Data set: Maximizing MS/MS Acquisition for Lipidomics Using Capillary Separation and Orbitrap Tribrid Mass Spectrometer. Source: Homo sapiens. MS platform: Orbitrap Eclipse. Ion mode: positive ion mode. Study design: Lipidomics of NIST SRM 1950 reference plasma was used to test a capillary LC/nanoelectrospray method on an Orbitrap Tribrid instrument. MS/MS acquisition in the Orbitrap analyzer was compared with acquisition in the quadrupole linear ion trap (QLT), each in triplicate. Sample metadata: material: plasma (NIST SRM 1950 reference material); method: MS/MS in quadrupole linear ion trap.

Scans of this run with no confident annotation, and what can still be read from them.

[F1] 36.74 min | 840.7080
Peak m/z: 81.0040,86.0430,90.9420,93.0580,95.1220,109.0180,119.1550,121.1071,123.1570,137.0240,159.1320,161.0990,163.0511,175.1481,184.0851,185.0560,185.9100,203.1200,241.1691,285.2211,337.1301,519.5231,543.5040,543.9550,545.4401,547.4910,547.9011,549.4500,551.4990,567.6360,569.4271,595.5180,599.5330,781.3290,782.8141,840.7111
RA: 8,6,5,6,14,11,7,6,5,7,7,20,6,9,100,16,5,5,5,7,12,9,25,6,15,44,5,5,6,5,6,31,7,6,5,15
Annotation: Best ion formula, uncertain: C53H94NO6+. Some main peaks are unassigned, so the spectrum may be mixed.

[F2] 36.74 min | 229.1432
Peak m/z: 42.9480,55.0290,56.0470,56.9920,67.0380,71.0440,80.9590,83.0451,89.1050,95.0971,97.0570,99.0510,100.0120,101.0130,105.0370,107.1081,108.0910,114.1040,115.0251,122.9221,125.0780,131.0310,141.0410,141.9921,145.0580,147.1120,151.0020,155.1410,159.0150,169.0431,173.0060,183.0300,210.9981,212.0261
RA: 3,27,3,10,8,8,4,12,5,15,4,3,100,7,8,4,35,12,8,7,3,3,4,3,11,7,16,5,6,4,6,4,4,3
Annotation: Not annotated.

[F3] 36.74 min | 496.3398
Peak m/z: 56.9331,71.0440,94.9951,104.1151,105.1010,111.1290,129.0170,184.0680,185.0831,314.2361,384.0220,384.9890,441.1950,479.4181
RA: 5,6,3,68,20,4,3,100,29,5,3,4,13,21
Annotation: Best ion formula, uncertain: C24H51NO7P+. Some main peaks are unassigned, so the spectrum may be mixed.

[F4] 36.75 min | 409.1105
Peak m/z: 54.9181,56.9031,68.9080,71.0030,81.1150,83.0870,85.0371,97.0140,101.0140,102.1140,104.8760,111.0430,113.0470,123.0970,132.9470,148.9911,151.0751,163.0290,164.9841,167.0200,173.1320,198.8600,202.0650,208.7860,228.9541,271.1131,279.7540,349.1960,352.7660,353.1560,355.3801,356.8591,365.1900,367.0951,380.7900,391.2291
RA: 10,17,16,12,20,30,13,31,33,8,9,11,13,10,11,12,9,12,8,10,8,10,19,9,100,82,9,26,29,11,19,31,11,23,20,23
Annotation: No annotation.

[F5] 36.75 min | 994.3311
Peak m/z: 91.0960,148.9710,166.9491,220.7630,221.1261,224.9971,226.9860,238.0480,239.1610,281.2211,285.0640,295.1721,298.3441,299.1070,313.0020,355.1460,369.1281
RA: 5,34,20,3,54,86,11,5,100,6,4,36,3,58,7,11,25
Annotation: Reads as siloxane background ion. This scan alone may not settle the call. Estimated probability 0.93.

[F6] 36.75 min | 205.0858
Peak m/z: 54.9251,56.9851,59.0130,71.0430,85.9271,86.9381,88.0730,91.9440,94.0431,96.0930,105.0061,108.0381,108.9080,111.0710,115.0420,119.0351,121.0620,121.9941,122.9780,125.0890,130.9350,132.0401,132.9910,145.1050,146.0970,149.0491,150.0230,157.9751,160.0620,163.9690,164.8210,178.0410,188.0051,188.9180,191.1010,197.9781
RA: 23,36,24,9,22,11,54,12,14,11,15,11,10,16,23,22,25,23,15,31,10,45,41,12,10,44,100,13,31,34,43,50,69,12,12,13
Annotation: Best ion formula, uncertain: C12H13O3+. This scan alone may not settle the call. Some main peaks are unassigned, so the spectrum may be mixed.

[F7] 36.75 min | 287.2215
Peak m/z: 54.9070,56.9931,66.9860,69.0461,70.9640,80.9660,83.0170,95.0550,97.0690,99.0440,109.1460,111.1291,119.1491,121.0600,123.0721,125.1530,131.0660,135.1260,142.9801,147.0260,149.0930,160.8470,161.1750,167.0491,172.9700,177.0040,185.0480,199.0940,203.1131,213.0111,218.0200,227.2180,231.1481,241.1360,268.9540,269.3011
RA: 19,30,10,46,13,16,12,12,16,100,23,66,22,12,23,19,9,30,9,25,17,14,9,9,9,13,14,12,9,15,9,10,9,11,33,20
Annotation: Best ion formula, uncertain: C16H31O4+. Some main peaks are unassigned, so the spectrum may be mixed.

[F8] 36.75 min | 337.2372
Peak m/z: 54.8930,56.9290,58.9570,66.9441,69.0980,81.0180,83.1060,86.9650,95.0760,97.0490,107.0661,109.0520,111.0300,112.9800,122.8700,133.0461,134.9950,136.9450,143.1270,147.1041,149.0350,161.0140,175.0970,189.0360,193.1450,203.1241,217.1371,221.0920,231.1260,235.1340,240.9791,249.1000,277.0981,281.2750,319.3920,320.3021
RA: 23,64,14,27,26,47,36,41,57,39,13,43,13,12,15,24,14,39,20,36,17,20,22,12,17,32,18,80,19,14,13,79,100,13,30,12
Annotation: Best ion formula, uncertain: C20H33O4+. Some main peaks are unassigned, so the spectrum may be mixed.
